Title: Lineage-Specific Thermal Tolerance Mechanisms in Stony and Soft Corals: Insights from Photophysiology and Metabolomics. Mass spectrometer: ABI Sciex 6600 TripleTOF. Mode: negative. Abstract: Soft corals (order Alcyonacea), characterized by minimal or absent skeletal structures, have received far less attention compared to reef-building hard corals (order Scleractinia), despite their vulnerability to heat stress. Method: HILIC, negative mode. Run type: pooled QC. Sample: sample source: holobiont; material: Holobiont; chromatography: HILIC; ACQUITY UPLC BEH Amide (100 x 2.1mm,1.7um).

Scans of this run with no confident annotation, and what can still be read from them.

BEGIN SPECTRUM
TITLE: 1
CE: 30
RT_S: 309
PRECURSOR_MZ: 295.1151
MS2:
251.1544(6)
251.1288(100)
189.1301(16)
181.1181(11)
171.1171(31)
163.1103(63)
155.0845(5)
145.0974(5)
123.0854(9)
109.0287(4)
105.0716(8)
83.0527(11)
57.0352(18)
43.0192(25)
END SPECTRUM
Best ion formula, uncertain: C15H19O6-. This scan alone may not settle the call.
Annotated peaks: m/z 43.0192 C2H3O- | m/z 57.0352 C3H5O- | m/z 105.0716 C8H9- | m/z 109.0287 C6H5O2- | m/z 155.0845 C12H11- | m/z 171.1171 C13H15- | m/z 189.1301 C13H17O- | m/z 251.1288 C14H19O4- (CO2 lost)
Chance of each structure for C15H20O6 [M-H]-: 3-methyl-5-oxo-5-(3,4,5-trimethoxyphenyl)pentanoic acid, COc1cc(C(=O)CC(C)CC(=O)O)cc(OC)c1OC, p=13% | 3,5-bis(carboxymethyl)adamantane-1-carboxylic acid, O=C(O)CC12CC3CC(CC(=O)O)(C1)CC(C(=O)O)(C3)C2, p=3% | none of these, p=84%

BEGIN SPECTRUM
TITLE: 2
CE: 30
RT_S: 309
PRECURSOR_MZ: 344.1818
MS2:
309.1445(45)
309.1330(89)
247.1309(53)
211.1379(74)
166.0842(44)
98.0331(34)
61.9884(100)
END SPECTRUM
Ion formula C15H26N3O6-; adduct and structure open. This scan alone may not settle the call. The spectrum may be mixed.
Annotated peaks: m/z 247.1309 C10H19N2O5- (C5H7NO lost) | m/z 309.1445 C15H21N2O5- (H2O + NH3 lost)

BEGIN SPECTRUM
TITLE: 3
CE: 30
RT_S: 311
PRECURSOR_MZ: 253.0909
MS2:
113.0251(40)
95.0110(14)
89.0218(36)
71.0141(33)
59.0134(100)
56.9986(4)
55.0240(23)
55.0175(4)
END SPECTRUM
Ion formula C9H17O8-; adduct and structure open. This scan alone may not settle the call.
Annotated peaks: m/z 55.0175 C3H3O- | m/z 56.9986 C2HO2- | m/z 59.0134 C2H3O2- | m/z 71.0141 C3H3O2- | m/z 113.0251 C5H5O3-
Chance of each structure: 2-(alpha-galactosyl)glycerol, OCC(CO)OC1OC(CO)C(O)C(O)C1O as [M-H]-, p=22% | OCC(O)COC1OC(CO)C(O)C(O)C1O as [M-H]-, p=15% | Eleutheroside C, CCOC1OC(CO)C(O)C(O)C1O as [M+HCOO]-, p=3% | none of these, p=60%

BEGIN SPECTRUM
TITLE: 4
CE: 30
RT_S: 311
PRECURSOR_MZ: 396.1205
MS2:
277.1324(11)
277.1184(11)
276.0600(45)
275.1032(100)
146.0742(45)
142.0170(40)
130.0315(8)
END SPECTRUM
Candidate ion formulas, none certain: C18H23NO7P-, score 0.40; C17H22N3O6S-, score 0.15; C20H18N3O6-, score 0.11.

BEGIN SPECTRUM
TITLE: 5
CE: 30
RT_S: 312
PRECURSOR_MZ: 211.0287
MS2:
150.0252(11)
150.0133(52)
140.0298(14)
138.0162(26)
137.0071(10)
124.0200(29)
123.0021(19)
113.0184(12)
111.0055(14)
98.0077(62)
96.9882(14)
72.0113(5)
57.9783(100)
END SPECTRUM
Ion C7H7N4O2S-, likely [M-H]- of C7H8N4O2S; structure open.
Annotated peaks: m/z 96.9882 C3HN2S- | m/z 98.0077 C4H4NS- | m/z 113.0184 C4H5N2S- (C3H2N2O2 lost) | m/z 123.0021 C5H3N2S- (C2H4N2O2 lost) | m/z 140.0298 C5H6N3S- (C2HNO2 lost) | m/z 150.0133 C6H4N3S- (CH3NO2 lost)

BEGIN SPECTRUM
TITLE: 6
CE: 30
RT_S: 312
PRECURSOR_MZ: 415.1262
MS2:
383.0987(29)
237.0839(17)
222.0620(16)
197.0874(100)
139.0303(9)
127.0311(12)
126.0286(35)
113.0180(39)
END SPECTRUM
Neutral losses: CH4O to 383.0987. Candidate ion formulas, none certain: C16H23N4O7S-, score 0.09.

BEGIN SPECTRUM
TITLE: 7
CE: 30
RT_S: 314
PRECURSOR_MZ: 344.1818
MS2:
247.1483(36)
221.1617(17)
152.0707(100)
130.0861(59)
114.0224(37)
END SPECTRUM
Ion C15H26N3O6-, likely [M-H]- of C15H27N3O6; structure open. This scan alone may not settle the call.
Annotated peaks: m/z 130.0861 C6H12NO2- | m/z 152.0707 C8H10NO2-
Chance of each structure for C15H27N3O6 [M-H]-: Asp-Val-Leu, CC(C)CC(NC(=O)C(NC(=O)C(N)CC(=O)O)C(C)C)C(=O)O, p=9% | Asp-Val-Ile, CCC(C)C(NC(=O)C(NC(=O)C(N)CC(=O)O)C(C)C)C(=O)O, p=6% | none of these, p=85%

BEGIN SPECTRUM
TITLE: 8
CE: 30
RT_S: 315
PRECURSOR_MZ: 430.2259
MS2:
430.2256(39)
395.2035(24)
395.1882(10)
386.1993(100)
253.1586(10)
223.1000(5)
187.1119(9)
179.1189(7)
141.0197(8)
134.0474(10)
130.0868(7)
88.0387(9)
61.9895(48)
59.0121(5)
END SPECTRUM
By mass alone: 88.0387 C3H6NO2-, 59.0121 C2H3O2-.

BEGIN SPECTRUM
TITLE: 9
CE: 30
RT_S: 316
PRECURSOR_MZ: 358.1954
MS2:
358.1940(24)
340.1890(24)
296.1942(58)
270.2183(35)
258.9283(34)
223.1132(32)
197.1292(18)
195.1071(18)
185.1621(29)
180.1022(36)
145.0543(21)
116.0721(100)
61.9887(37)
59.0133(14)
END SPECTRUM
Ion formula C16H28N3O6-; adduct and structure open. This scan alone may not settle the call.
Annotated peaks: m/z 59.0133 C2H3O2- | m/z 116.0721 C5H10NO2- | m/z 180.1022 C10H14NO2- | m/z 197.1292 C10H17N2O2- | m/z 270.2183 C14H28N3O2- (C2O4 lost) | m/z 340.1890 C16H26N3O5- (H2O lost) | m/z 358.1940 C16H28N3O6- (precursor)

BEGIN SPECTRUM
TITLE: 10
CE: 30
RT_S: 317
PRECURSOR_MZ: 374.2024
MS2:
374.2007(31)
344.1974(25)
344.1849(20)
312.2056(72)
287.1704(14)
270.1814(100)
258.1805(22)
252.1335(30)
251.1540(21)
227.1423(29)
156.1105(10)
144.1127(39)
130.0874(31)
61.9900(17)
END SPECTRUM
No confident match or formula.

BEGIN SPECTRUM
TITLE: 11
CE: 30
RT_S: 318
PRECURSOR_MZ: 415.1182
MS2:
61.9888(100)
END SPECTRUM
Candidate ion formulas, none certain: C17H23N2O8S-, score 0.14.

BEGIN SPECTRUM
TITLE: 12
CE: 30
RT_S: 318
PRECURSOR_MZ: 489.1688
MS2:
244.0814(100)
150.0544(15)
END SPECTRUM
The ion at 244.0814 would be the monomer if this is a proton-bound dimer. Candidate ion formulas, none certain: C20H29N2O12-, score 0.37.

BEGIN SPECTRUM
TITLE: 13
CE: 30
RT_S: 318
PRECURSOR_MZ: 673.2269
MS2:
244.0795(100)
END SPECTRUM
Best ion formula, uncertain: C25H41N2O19-. This scan alone may not settle the call.

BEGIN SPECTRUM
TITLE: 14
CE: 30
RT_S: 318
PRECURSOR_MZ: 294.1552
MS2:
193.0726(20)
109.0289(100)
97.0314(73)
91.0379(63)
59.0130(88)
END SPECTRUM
Best ion formula, uncertain: C12H24NO7-. Another ion of the same compound would help confirm this.
Annotated peaks: m/z 59.0130 C2H3O2- | m/z 109.0289 C6H5O2- | m/z 193.0726 C7H13O6-

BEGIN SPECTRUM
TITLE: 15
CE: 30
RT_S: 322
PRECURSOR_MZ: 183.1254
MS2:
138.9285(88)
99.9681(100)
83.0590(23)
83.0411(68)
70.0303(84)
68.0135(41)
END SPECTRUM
Best ion formula, uncertain: C8H15N4O-. This scan alone may not settle the call. Much of the strong signal is not assigned to this ion.

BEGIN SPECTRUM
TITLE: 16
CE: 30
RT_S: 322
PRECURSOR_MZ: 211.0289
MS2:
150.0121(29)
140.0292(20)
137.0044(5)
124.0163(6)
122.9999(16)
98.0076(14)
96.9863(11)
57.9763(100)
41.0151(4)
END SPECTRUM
Ion C7H7N4O2S-, likely [M-H]- of C7H8N4O2S; structure open.
Annotated peaks: m/z 57.9763 CNS- | m/z 96.9863 C3HN2S- | m/z 98.0076 C4H4NS- | m/z 124.0163 C4H2N3O2- (C3H5NS lost) | m/z 140.0292 C5H6N3S- (C2HNO2 lost) | m/z 150.0121 C6H4N3S- (CH3NO2 lost)

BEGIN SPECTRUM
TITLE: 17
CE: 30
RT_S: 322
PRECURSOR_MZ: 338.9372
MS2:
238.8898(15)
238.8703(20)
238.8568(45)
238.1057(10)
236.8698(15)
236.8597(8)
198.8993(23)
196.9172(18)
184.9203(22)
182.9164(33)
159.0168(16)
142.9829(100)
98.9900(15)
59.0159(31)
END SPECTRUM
Likely inorganic or metal-containing ion. This scan alone may not settle the call. The spectrum may be mixed.

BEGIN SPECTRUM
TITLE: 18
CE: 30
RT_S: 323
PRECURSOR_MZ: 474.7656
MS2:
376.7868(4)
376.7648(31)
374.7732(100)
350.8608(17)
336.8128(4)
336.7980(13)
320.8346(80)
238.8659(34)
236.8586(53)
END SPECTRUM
Likely inorganic or metal-containing ion. The spectrum may be mixed.

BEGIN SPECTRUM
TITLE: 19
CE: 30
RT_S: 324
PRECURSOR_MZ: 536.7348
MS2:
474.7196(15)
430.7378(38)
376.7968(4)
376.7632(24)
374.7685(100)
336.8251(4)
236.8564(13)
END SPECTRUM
Likely inorganic or metal-containing ion.

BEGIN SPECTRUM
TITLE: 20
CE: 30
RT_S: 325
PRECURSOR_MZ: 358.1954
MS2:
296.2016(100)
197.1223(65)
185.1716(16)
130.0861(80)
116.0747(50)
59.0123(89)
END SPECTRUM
Ion formula C16H28N3O6-; adduct and structure open. This scan alone may not settle the call.
Annotated peaks: m/z 130.0861 C6H12NO2-

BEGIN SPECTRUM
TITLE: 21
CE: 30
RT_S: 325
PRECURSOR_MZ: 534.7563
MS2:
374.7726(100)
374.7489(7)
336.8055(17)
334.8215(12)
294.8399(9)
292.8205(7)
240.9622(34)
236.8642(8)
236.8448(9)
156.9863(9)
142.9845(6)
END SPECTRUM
Likely inorganic or metal-containing ion.

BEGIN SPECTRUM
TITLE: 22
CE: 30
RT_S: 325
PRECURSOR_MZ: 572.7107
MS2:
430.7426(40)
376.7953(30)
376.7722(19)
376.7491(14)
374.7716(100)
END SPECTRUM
Likely inorganic or metal-containing ion.

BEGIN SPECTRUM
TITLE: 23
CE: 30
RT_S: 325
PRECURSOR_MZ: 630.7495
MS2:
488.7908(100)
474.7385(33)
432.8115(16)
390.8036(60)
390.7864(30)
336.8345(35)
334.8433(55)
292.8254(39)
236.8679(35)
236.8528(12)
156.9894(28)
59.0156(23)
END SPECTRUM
Likely inorganic or metal-containing ion. This scan alone may not settle the call.

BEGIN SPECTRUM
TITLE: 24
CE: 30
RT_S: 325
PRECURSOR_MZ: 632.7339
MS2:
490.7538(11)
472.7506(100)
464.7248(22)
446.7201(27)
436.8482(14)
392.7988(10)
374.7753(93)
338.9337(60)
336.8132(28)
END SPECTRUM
Likely inorganic or metal-containing ion.

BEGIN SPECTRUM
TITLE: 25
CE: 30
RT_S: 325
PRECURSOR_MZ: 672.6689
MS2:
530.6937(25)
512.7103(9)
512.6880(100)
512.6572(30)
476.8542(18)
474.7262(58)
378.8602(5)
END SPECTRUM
Likely inorganic or metal-containing ion.

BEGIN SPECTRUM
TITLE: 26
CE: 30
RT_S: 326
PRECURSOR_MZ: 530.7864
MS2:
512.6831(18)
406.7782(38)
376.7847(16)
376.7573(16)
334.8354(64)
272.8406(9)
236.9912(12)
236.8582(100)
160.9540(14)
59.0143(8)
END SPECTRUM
Likely inorganic or metal-containing ion. This scan alone may not settle the call.

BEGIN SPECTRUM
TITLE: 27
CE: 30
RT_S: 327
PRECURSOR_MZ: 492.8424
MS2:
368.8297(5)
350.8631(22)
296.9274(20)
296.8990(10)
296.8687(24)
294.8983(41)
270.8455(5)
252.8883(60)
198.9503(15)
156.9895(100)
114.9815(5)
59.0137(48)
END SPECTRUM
Likely inorganic or metal-containing ion.

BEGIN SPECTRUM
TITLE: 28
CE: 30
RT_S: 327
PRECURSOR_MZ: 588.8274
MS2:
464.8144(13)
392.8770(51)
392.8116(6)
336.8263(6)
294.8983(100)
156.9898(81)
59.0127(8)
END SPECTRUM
Reads as salt cluster ion (C8H7O14ClF3Na4K2-).

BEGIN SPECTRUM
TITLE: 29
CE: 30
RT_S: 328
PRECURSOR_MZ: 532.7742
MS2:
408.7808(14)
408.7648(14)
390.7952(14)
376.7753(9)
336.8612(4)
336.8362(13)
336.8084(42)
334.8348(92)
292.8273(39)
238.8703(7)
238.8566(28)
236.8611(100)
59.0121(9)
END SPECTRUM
Likely inorganic or metal-containing ion.
